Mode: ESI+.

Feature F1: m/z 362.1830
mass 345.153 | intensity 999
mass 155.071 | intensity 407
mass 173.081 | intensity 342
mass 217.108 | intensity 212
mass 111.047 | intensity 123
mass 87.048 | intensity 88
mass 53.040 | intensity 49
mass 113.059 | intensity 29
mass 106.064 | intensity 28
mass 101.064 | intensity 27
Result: [M+NH4]+ of C16H24O8; best candidate, uncertain: 1,4,11,14-tetraoxacycloicosane-5,10,15,20-tetrone, O=C1CCCCC(=O)OCCOC(=O)CCCCC(=O)OCCO1. Class: Carboxylic acids and derivatives. Observed at 666 s.
Assigned peaks: 155.071 = C8H11O3+ | 173.081 = C8H13O4+ | 217.108 = C10H17O5+ | 345.153 = C16H25O8+ (loss of NH3)
Candidates for C16H24O8 [M+NH4]+, with the chance of each: 1,4,11,14-tetraoxacycloicosane-5,10,15,20-tetrone, O=C1CCCCC(=O)OCCOC(=O)CCCCC(=O)OCCO1 0.54 | 1,6,11,16-tetraoxacycloicosane-2,5,12,15-tetrone, O=C1CCC(=O)OCCCCOC(=O)CCC(=O)OCCCCO1 0.03 | something else 0.43

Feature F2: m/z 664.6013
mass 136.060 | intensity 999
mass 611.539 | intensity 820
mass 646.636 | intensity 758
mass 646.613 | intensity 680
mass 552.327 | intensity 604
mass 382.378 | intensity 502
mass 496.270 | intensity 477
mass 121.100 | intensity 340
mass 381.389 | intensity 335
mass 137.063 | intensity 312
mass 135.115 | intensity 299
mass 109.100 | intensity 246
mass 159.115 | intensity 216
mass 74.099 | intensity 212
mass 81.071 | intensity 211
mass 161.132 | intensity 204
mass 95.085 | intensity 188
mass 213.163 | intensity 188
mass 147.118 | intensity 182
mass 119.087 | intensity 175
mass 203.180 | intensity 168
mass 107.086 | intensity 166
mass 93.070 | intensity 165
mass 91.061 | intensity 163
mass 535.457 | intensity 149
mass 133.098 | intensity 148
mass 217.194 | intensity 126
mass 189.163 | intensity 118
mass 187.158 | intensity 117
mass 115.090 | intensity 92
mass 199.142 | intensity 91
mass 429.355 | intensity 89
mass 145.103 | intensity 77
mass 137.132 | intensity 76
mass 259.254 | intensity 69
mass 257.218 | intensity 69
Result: Fragments with one fitting formula: 161.132 C12H17+, 147.118 C11H15+, 137.132 C10H17+, 119.087 C9H11+, 107.086 C8H11+, 93.070 C7H9+, 81.071 C6H9+. No confident formula. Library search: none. Observed at 666 s.

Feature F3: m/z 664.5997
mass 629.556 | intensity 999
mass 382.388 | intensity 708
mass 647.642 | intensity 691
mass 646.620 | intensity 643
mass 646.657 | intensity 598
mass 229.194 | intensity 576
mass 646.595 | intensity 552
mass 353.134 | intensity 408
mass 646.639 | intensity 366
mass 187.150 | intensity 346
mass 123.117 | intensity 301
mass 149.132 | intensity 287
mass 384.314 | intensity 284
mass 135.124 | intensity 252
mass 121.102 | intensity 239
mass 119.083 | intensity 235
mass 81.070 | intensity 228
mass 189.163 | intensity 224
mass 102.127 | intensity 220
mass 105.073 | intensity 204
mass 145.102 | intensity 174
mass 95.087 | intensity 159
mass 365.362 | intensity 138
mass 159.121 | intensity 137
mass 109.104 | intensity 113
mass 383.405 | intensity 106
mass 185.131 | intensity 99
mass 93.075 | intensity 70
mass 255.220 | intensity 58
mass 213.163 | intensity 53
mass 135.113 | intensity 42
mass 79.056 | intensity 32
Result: Fragments with one fitting formula: 145.102 C11H13+, 123.117 C9H15+, 121.102 C9H13+, 102.127 C6H16N+, 95.087 C7H11+, 81.070 C6H9+. No confident formula. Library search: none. Observed at 676 s.

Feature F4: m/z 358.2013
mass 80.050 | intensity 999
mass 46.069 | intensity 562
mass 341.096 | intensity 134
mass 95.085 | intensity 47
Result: Best ion formula, uncertain: C21H28NO4+. Observed at 668 s.
Assigned peaks: 80.050 = C5H6N+ | 95.085 = C7H11+

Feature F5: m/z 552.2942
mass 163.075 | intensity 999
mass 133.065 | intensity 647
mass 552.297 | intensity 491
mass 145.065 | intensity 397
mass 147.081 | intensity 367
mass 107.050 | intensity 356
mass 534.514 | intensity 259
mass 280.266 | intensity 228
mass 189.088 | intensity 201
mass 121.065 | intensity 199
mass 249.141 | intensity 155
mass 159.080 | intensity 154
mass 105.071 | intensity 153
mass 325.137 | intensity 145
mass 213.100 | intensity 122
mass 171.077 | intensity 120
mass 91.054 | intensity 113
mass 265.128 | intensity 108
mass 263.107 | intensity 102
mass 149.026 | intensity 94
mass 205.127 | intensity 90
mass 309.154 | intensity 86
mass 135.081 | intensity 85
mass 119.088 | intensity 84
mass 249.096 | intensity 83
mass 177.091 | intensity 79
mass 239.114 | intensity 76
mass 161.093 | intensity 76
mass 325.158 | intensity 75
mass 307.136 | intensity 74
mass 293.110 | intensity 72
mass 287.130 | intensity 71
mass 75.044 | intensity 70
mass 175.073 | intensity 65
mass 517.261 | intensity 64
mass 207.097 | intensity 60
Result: Best ion formula, uncertain: C32H42NO7+. This scan alone may not settle the call. Observed at 663 s.
Assigned peaks: 75.044 = C3H7O2+ | 91.054 = C7H7+ | 105.071 = C8H9+ | 107.050 = C7H7O+ | 121.065 = C8H9O+ | 133.065 = C9H9O+ | 135.081 = C9H11O+ | 145.065 = C10H9O+ | 147.081 = C10H11O+ | 159.080 = C11H11O+ | 163.075 = C10H11O2+ | 177.091 = C11H13O2+ | 213.100 = C10H15NO4+• | 239.114 = C9H19O7+ | 249.096 = C10H17O7+ | 263.107 = C18H15O2+ | 265.128 = C11H21O7+ | 280.266 = C18H34NO+ | 287.130 = C17H19O4+ | 517.261 = C32H37O6+ (loss of H2O + NH3) | 552.297 = precursor

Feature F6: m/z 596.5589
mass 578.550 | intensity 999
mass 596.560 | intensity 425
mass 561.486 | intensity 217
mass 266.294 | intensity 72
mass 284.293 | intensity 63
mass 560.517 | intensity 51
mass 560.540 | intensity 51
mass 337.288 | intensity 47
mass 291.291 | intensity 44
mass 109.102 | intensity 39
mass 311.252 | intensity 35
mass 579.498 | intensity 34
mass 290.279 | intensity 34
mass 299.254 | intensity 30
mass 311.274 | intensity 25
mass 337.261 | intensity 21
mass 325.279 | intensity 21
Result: Ion C37H74NO4+, likely [M+H]+ of C37H73NO4; structure open. This scan alone may not settle the call. Observed at 676 s.
Assigned peaks: 560.540 = C37H70NO2+ (loss of 2 H2O) | 578.550 = C37H72NO3+ (loss of H2O) | 596.560 = precursor

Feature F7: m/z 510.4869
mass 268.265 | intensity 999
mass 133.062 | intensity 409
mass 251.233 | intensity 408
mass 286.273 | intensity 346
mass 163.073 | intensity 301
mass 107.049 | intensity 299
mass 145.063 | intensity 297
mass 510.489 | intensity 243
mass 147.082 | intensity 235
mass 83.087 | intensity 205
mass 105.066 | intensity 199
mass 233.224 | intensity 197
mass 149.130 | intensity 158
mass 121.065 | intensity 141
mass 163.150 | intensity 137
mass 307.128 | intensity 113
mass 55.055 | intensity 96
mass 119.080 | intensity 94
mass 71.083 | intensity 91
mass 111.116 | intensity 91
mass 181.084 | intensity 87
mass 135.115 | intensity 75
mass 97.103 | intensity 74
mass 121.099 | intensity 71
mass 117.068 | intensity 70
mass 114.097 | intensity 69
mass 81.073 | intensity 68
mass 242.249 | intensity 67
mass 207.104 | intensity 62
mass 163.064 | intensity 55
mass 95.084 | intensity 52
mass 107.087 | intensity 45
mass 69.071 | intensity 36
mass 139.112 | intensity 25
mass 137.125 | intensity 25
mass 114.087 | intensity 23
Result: Best ion formula, uncertain: C32H64NO3+. This ion alone may not settle the call. Observed at 678 s.

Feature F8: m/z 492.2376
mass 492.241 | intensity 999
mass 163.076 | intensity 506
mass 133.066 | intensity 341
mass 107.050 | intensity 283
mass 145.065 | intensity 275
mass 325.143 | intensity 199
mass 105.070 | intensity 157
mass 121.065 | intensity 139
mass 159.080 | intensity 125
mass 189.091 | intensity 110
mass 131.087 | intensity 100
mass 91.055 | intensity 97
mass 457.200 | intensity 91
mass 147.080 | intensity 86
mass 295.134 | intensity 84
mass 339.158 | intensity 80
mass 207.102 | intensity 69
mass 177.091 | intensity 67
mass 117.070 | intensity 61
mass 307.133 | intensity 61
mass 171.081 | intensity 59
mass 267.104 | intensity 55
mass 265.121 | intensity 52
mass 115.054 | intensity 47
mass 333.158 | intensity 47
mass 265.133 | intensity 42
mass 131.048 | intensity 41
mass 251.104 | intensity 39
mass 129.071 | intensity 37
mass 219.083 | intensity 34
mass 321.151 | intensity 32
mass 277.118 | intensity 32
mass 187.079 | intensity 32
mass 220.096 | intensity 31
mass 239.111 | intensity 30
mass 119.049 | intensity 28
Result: Ion C29H34NO6+, likely [M+NH4]+ of C29H30O6; structure open. Observed at 668 s.
Assigned peaks: 91.055 = C7H7+ | 105.070 = C8H9+ | 107.050 = C7H7O+ | 115.054 = C9H7+ | 117.070 = C9H9+ | 119.049 = C8H7O+ | 121.065 = C8H9O+ | 129.071 = C10H9+ | 145.065 = C10H9O+ | 147.080 = C10H11O+ | 159.080 = C11H11O+ | 163.076 = C10H11O2+ | 171.081 = C12H11O+ | 177.091 = C11H13O2+ | 189.091 = C12H13O2+ | 207.102 = C12H15O3+ | 220.096 = C12H14NO3+ | 265.121 = C18H17O2+ | 267.104 = C20H13N+• | 295.134 = C19H19O3+ | 307.133 = C20H19O3+ | 321.151 = C21H21O3+ | 325.143 = C20H21O4+ | 339.158 = C21H23O4+ | 457.200 = C29H29O5+ (loss of H2O + NH3) | 492.241 = precursor
Candidates for C29H30O6 [M+NH4]+, with the chance of each: c1ccc(OCC2CO2)c(Cc2cccc(Cc3ccccc3OCC3CO3)c2OCC2CO2)c1 0.09 | CC(c1ccc(OCC2CO2)cc1)(c1ccc(OCC2CO2)cc1)c1ccc(OCC2CO2)cc1 0.06 | c1cc(OCC2CO2)ccc1Cc1ccc(Cc2ccc(OCC3CO3)cc2)c(OCC2CO2)c1 0.04 | something else 0.81

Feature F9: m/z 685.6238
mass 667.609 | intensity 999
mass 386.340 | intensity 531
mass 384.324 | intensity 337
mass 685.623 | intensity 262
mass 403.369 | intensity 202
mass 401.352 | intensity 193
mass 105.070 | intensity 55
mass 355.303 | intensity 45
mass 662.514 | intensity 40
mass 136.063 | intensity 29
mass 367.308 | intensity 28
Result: Ion C44H81N2O3+, likely [M+H]+ of C44H80N2O3; structure open. Class: Fatty Acyls. Observed at 667 s.
Assigned peaks: 105.070 = C8H9+ | 384.324 = C26H42NO+ | 386.340 = C26H44NO+ | 401.352 = C26H45N2O+ | 403.369 = C26H47N2O+ | 685.623 = precursor
Candidates for C44H80N2O3 [M+H]+, with the chance of each: CCCCCCCCCCCCCCCCCC(=O)NCc1cccc(CNC(=O)CCCCCCCCCCC(O)CCCCCC)c1 0.12 | CCCCCCCCCCCCCCCCCC(=O)NCc1cccc(CNC(=O)CCCCCCCCCCCCCCCCCO)c1 (in silico) 0.03 | something else 0.85

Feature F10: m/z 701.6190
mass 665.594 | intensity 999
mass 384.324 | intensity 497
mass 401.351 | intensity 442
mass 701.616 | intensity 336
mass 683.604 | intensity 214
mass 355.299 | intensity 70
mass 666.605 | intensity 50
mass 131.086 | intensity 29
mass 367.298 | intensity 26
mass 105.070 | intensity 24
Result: Best ion formula, uncertain: C44H81N2O4+. Observed at 667 s.

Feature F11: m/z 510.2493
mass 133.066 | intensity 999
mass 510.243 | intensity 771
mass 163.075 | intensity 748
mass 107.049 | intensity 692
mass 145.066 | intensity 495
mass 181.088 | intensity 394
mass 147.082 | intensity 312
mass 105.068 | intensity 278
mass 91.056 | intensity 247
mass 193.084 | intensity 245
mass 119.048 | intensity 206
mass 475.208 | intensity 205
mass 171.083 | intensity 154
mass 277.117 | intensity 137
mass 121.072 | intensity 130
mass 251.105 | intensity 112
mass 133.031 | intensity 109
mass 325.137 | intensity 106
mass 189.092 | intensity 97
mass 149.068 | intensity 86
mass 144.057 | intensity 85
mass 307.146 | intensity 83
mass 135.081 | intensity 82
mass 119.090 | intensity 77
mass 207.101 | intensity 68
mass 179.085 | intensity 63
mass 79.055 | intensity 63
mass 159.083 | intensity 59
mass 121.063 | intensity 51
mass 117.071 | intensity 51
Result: Fragments with one fitting formula: 135.081 C9H11O+, 117.071 C9H9+, 79.055 C6H7+. No confident formula. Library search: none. Observed at 667 s.

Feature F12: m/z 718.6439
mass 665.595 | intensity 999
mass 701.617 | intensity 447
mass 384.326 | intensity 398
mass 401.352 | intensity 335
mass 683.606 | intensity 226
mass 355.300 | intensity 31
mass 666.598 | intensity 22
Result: Ion C44H84N3O4+, likely [M+NH4]+ of C44H80N2O4; structure open. Observed at 668 s.
Assigned peaks: 384.326 = C26H42NO+ | 401.352 = C26H45N2O+ | 665.595 = C44H77N2O2+ (loss of 2 H2O + NH3) | 683.606 = C44H79N2O3+ (loss of H2O + NH3) | 701.617 = C44H81N2O4+ (loss of NH3)
Candidates for C44H80N2O4 [M+NH4]+, with the chance of each: CCCCCCC(O)CCCCCCCCCCC(=O)NCc1cccc(CNC(=O)CCCCCCCCCCC(O)CCCCCC)c1 0.30 | CCCCCCC(O)CCCCCCCCCCC(=O)NCc1ccc(CNC(=O)CCCCCCCCCCC(O)CCCCCC)cc1 0.08 | something else 0.62

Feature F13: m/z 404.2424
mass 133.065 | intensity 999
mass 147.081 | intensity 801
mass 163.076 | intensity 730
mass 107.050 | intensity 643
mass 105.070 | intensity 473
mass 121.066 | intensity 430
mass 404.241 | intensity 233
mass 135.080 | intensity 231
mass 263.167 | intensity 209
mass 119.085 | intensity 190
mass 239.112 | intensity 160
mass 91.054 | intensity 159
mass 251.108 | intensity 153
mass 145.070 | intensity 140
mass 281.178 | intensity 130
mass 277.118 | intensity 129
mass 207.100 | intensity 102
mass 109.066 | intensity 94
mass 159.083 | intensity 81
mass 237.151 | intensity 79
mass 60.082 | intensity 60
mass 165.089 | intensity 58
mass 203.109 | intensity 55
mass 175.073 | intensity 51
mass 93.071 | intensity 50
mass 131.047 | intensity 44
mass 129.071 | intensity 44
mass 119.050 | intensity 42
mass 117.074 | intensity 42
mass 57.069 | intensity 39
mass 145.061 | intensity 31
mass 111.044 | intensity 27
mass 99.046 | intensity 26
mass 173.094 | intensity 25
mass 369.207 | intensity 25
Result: Ion C23H34NO5+, likely [M+H]+ of C23H33NO5; structure open. Observed at 668 s.
Assigned peaks: 60.082 = C3H10N+ | 91.054 = C7H7+ | 93.071 = C7H9+ | 105.070 = C8H9+ | 107.050 = C7H7O+ | 109.066 = C7H9O+ | 119.050 = C8H7O+ | 119.085 = C9H11+ | 121.066 = C8H9O+ | 129.071 = C10H9+ | 133.065 = C9H9O+ | 135.080 = C9H11O+ | 147.081 = C10H11O+ | 163.076 = C10H11O2+ | 207.100 = C12H15O3+ | 281.178 = C19H23NO+• | 404.241 = precursor

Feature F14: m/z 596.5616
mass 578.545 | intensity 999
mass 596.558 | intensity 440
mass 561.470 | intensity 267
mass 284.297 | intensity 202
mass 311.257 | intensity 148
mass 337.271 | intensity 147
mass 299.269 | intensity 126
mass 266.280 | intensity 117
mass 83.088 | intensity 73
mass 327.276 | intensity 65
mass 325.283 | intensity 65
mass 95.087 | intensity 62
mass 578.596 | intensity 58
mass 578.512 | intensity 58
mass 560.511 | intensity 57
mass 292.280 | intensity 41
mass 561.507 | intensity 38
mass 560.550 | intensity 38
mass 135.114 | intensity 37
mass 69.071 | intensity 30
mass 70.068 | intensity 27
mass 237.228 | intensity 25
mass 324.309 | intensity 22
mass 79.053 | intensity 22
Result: Ion formula C37H74NO4+; adduct and structure open. This scan alone may not settle the call. Observed at 675 s.

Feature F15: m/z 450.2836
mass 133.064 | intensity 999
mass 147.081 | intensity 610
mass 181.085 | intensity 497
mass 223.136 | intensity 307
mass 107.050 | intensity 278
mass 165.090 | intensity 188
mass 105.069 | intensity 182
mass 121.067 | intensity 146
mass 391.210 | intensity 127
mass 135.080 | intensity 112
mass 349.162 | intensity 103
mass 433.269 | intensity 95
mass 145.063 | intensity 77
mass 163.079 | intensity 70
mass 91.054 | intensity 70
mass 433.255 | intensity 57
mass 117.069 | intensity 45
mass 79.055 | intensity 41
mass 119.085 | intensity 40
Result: Ion formula C25H40NO6+; adduct and structure open. Observed at 665 s.

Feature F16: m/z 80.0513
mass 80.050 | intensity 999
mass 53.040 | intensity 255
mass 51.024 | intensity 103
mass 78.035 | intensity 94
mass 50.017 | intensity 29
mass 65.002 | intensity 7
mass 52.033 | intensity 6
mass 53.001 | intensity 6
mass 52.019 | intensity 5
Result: Ion formula C5H6N+; adduct and structure open. Observed at 668 s.

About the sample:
Source given for the study: unidentified soil organisms
MS platform: TripleTOF 5600
Study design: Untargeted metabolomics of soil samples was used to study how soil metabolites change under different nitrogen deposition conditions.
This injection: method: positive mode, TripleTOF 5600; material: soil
Project: Nitrogen deposition soil samples
Repository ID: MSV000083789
